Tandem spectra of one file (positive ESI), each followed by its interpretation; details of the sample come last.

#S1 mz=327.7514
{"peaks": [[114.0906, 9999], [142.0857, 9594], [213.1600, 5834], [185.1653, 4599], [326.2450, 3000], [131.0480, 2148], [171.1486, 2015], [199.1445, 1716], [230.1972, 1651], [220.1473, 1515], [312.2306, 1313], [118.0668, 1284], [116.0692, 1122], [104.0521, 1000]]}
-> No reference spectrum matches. Formula: undetermined. Low-mass fragments fit 116.0692 C5H10NO2+. It comes off at 4.8 min.

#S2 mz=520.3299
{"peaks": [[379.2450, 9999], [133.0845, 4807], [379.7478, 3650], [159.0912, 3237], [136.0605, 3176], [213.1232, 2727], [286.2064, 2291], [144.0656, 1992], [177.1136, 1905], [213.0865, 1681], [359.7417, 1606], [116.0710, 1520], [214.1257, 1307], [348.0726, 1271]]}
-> Tentative composition C22H50NO12+. A better scan would help confirm this. It comes off at 4.9 min.

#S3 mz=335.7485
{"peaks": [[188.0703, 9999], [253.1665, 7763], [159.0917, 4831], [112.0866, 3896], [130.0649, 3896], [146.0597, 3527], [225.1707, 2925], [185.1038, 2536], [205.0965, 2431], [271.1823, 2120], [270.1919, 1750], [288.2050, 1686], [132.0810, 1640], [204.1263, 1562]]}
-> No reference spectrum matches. Formula: undetermined. It comes off at 4.9 min.

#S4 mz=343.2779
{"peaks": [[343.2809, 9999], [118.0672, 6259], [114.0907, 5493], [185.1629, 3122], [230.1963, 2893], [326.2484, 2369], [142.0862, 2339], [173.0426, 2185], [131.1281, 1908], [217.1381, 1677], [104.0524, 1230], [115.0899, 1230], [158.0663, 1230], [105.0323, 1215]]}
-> Tentative composition C16H35N6O2+. A better scan would help confirm this. It comes off at 4.9 min.
Assigned peaks: m/z 105.0323 C7H5O+ | m/z 114.0907 C6H12NO+ | m/z 131.1281 C5H15N4+ | m/z 142.0862 C7H12NO2+ | m/z 185.1629 C10H21N2O+ | m/z 217.1381 C7H17N6O2+ | m/z 230.1963 C10H24N5O+ | m/z 343.2809 C16H35N6O2+ precursor

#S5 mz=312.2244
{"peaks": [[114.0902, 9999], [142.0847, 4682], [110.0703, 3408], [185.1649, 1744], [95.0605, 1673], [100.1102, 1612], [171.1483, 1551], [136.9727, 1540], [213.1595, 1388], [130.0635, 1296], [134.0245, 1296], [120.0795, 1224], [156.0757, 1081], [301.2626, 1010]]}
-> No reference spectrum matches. Ranked ion formulas (unconfirmed): C16H30N3O3+ (score 0.17, explains 84%). Low-mass fragments fit 100.1102 C6H14N+, 95.0605 C5H7N2+. It comes off at 4.9 min.

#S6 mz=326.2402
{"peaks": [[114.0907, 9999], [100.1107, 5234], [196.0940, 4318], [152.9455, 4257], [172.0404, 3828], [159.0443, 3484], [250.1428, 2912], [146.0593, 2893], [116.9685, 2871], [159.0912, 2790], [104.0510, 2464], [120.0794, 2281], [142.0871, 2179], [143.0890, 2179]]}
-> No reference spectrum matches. Formula: undetermined. Low-mass fragments fit 100.1107 C6H14N+. It comes off at 5.0 min.

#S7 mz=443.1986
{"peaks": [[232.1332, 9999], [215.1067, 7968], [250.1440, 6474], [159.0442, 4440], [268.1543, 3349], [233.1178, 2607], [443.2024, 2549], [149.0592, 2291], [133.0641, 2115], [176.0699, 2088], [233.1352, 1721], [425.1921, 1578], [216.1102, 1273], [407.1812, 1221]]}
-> Likely Amicoumacin B, CC(C)CC(NC(=O)C(O)C(O)C(N)CC(=O)O)C(O)Cc1cccc(O)c1C(=O)O (C20H30N2O9, [M+H]+). It comes off at 5.1 min.
Assigned peaks: m/z 133.0641 C9H9O+ | m/z 149.0592 C9H9O2+ | m/z 159.0442 C10H7O2+ | m/z 176.0699 C10H10NO2+ | m/z 215.1067 C14H15O2+ | m/z 232.1332 C14H18NO2+ | m/z 233.1178 C14H17O3+ | m/z 250.1440 C14H20NO3+ | m/z 268.1543 C14H22NO4+ | m/z 407.1812 C20H27N2O7+ | m/z 425.1921 C20H29N2O8+ | m/z 443.2024 C20H31N2O9+ precursor
Ranked candidates for C20H30N2O9 [M+H]+: Amicoumacin B, CC(C)CC(NC(=O)C(O)C(O)C(N)CC(=O)O)C(O)Cc1cccc(O)c1C(=O)O (0.74) | not listed (0.26)

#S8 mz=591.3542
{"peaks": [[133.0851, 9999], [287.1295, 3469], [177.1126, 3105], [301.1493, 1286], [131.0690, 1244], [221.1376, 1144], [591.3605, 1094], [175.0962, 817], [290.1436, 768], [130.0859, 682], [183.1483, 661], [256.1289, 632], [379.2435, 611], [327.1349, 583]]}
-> Likely HO-PEG13-OH, OCCOCCOCCOCCOCCOCCOCCOCCOCCOCCOCCOCCOCCO (C26H54O14, [M+H]+). Likely class: Organooxygen compounds. It comes off at 5.1 min.
Assigned peaks: m/z 131.0690 C6H11O3+ | m/z 133.0851 C6H13O3+ | m/z 175.0962 C8H15O4+ | m/z 177.1126 C8H17O4+ | m/z 221.1376 C10H21O5+ | m/z 301.1493 C11H25O9+ | m/z 591.3605 C26H55O14+ precursor
Ranked candidates for C26H54O14 [M+H]+: HO-PEG13-OH, OCCOCCOCCOCCOCCOCCOCCOCCOCCOCCOCCOCCOCCO (0.85) | not listed (0.15)

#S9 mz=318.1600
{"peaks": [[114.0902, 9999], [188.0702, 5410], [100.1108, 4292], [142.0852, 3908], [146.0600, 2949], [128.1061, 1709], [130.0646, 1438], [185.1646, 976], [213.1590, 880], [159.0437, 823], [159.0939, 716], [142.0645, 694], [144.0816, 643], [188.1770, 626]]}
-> Tentative composition C13H24N3O6+. This spectrum alone may not be enough to confirm it. It comes off at 5.1 min.
Assigned peaks: m/z 100.1108 C6H14N+ | m/z 114.0902 C6H12NO+ | m/z 128.1061 C7H14NO+ | m/z 130.0646 C9H8N+ | m/z 142.0645 C10H8N+ | m/z 142.0852 C7H12NO2+ | m/z 144.0816 C10H10N+ | m/z 146.0600 C9H8NO+ | m/z 159.0437 C10H7O2+ | m/z 185.1646 C10H21N2O+ | m/z 188.0702 C11H10NO2+ | m/z 213.1590 C11H21N2O2+

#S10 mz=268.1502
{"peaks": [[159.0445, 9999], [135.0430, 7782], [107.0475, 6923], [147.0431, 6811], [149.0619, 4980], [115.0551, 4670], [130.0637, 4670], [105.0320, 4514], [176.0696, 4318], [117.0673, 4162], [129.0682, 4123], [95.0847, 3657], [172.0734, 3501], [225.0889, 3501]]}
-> Ion C14H22NO4+, likely [M+H]+ of C14H21NO4; structure open. A better scan would help confirm this. It comes off at 5.1 min.
Assigned peaks: m/z 95.0847 C7H11+ | m/z 105.0320 C7H5O+ | m/z 107.0475 C7H7O+ | m/z 115.0551 C9H7+ | m/z 129.0682 C10H9+ | m/z 130.0637 C9H8N+ | m/z 135.0430 C8H7O2+ | m/z 147.0431 C9H7O2+ | m/z 172.0734 C11H10NO+

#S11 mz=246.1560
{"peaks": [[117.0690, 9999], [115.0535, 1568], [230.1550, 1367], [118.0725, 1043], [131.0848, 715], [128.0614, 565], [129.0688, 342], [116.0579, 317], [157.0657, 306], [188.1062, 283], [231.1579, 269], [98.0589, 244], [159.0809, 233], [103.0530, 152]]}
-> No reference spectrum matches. Ranked ion formulas (unconfirmed): C14H20N3O+ (score 0.10, explains 75%). It comes off at 5.2 min.

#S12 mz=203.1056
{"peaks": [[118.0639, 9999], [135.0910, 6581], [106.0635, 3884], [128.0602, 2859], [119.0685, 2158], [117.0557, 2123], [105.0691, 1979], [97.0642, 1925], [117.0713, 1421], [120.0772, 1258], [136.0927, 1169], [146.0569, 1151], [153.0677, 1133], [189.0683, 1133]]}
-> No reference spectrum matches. Formula: undetermined. It comes off at 5.2 min.

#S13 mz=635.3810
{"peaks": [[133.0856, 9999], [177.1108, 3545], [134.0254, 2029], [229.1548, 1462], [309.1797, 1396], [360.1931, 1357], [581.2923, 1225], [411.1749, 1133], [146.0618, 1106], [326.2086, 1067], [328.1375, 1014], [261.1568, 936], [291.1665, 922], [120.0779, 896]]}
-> Likely HO-PEG14-OH, OCCOCCOCCOCCOCCOCCOCCOCCOCCOCCOCCOCCOCCOCCO (C28H58O15, [M+H]+). Likely class: Organooxygen compounds. It comes off at 5.2 min.
Assigned peaks: m/z 133.0856 C6H13O3+ | m/z 177.1108 C8H17O4+ | m/z 229.1548 C16H21O+ | m/z 309.1797 C21H25O2+
Ranked candidates for C28H58O15 [M+H]+: HO-PEG14-OH, OCCOCCOCCOCCOCCOCCOCCOCCOCCOCCOCCOCCOCCOCCO (0.85) | COC(COCCO)COCC(COCC(COCC(COCC(COCC(COCCO)OC)OC)OC)OC)OC (0.05) | not listed (0.10)

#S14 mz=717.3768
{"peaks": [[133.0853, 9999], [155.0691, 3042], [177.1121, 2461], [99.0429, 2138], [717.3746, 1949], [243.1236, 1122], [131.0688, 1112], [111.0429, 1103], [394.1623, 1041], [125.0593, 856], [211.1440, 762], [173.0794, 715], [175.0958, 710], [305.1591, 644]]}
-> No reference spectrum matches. Ranked ion formulas (unconfirmed): C39H57O12+ (score 0.27, explains 93%); C37H58NaO12+ (score 0.13, explains 97%). It comes off at 5.2 min.

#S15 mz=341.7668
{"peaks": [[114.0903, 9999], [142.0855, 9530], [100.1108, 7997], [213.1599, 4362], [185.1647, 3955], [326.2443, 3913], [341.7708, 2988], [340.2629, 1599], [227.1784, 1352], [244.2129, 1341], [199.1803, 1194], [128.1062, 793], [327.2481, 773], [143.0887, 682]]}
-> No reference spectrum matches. Formula: undetermined. Low-mass fragments fit 100.1108 C6H14N+. It comes off at 5.3 min.

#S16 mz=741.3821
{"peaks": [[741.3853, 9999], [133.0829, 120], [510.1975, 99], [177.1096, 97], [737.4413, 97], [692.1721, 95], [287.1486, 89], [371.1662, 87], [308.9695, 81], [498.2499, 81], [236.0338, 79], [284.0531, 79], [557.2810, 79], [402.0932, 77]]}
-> Tentative composition C36H53N8O9+. A better scan would help confirm this. It comes off at 5.3 min.
Assigned peaks: m/z 510.1975 C25H28N5O7+ | m/z 741.3853 C36H53N8O9+ precursor
Ranked candidates for C36H52N8O9 [M+H]+: CCC(C)C(NC(=O)C1CCCN1C(=O)CNC(=O)C1CCCN1C(=O)C(N)Cc1ccccc1)C(=O)N1CCCC1C(=O)NC(CC(N)=O)C(=O)O (0.43) | not listed (0.57)

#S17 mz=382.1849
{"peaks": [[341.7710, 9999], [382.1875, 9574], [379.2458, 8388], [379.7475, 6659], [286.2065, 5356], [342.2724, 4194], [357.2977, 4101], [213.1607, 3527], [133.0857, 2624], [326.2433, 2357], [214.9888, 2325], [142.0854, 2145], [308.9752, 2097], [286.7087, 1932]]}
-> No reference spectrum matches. Formula: undetermined. It comes off at 5.3 min.

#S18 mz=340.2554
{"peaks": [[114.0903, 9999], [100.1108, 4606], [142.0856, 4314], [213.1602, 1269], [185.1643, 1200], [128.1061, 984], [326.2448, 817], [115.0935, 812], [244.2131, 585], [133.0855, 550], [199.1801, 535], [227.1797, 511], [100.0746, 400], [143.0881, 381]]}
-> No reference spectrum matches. Ranked ion formulas (unconfirmed): C18H34N3O3+ (score 0.16, explains 84%). Low-mass fragments fit 100.1108 C6H14N+. It comes off at 5.3 min.

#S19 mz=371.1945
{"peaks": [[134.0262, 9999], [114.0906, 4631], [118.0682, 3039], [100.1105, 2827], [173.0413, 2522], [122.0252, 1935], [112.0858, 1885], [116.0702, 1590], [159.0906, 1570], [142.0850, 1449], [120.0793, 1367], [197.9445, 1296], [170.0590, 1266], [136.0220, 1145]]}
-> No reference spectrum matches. Formula: undetermined. Low-mass fragments fit 116.0702 C5H10NO2+, 100.1105 C6H14N+. It comes off at 5.3 min.

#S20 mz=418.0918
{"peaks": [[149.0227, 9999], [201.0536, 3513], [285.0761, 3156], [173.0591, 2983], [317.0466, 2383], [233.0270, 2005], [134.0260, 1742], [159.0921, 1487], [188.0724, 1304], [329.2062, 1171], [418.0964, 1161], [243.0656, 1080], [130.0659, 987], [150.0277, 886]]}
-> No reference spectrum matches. Formula: undetermined. It comes off at 5.3 min.

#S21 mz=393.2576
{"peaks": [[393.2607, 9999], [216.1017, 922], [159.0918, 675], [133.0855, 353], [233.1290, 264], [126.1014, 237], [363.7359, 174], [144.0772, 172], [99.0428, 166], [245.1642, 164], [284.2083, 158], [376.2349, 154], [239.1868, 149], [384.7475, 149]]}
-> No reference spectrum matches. Formula: undetermined. It comes off at 5.3 min.

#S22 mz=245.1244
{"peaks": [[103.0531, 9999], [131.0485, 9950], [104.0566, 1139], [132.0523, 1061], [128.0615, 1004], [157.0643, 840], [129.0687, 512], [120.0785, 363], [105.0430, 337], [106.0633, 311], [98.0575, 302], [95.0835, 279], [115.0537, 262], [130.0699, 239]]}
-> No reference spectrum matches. Ranked ion formulas (unconfirmed): C14H17N2O2+ (score 0.17, explains 86%). It comes off at 5.4 min.

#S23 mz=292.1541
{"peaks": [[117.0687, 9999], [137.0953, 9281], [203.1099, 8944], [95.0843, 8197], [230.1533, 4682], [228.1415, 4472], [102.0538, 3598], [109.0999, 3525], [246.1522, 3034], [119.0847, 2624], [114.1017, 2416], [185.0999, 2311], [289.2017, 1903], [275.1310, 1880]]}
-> Ion C13H26NO4S+, likely [M+H]+ of C13H25NO4S; structure open. It comes off at 5.4 min.
Assigned peaks: m/z 95.0843 C7H11+ | m/z 102.0538 C4H8NO2+ | m/z 109.0999 C8H13+ | m/z 117.0687 C9H9+ | m/z 119.0847 C9H11+ | m/z 137.0953 C9H13O+ | m/z 185.0999 C10H17OS+ | m/z 203.1099 C10H19O2S+ | m/z 228.1415 C12H22NOS+ | m/z 230.1533 C12H24NOS+ | m/z 246.1522 C12H24NO2S+ | m/z 275.1310 C13H23O4S+
Ranked candidates for C13H25NO4S [M+H]+: NC(CCSCCCCCCCCC(=O)O)C(=O)O (in silico) (0.15) | not listed (0.85)

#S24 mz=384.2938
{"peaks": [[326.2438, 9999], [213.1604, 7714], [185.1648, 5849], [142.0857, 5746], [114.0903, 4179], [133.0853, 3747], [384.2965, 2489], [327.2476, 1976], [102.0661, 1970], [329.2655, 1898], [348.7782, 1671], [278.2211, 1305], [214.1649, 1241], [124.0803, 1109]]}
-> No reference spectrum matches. Formula: undetermined. It comes off at 5.5 min.

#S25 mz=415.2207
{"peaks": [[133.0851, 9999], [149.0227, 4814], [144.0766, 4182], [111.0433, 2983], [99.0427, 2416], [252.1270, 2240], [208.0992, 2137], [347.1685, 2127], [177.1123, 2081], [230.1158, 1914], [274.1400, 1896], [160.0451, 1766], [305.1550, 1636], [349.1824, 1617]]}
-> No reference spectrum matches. Ranked ion formulas (unconfirmed): C23H31N2O5+ (score 0.34, explains 96%). It comes off at 5.5 min.

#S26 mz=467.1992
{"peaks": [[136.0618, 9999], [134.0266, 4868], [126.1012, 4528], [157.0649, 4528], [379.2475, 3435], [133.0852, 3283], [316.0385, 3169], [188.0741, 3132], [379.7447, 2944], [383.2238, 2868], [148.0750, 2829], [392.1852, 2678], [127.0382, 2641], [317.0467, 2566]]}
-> The ion is C22H31N2O9+. This ion alone may not settle the call. It comes off at 5.5 min.

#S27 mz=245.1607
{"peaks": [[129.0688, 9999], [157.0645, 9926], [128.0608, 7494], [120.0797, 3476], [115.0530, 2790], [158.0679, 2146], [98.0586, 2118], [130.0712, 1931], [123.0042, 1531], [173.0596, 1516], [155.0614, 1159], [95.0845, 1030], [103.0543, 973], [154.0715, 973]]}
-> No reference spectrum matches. Ranked ion formulas (unconfirmed): C15H21N2O+ (score 0.16, explains 62%). It comes off at 5.6 min.

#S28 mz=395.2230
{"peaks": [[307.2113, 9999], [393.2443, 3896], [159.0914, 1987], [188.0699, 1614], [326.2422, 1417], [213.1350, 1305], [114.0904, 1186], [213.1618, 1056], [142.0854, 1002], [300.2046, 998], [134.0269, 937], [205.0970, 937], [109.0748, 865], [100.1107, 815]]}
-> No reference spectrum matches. Formula: undetermined. Low-mass fragments fit 100.1107 C6H14N+. It comes off at 5.6 min.

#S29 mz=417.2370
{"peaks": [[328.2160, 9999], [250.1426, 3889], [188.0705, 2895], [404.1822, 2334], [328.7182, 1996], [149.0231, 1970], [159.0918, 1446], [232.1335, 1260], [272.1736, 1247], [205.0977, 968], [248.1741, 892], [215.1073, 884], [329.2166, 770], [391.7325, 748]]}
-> Tentative composition C23H33N2O5+. A better scan would help confirm this. It comes off at 5.7 min.
Assigned peaks: m/z 149.0231 C8H5O3+ | m/z 159.0918 C10H11N2+ | m/z 188.0705 C11H10NO2+ | m/z 215.1073 C14H15O2+ | m/z 232.1335 C14H18NO2+ | m/z 250.1426 C14H20NO3+

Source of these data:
Organism: Photorhabdus or Xenorhabdus
Mass spectrometer: impact
Preparation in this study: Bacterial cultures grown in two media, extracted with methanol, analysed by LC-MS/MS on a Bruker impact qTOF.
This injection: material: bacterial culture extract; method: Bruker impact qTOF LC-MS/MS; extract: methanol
Study: PhotoXeno Thai screen
Keywords: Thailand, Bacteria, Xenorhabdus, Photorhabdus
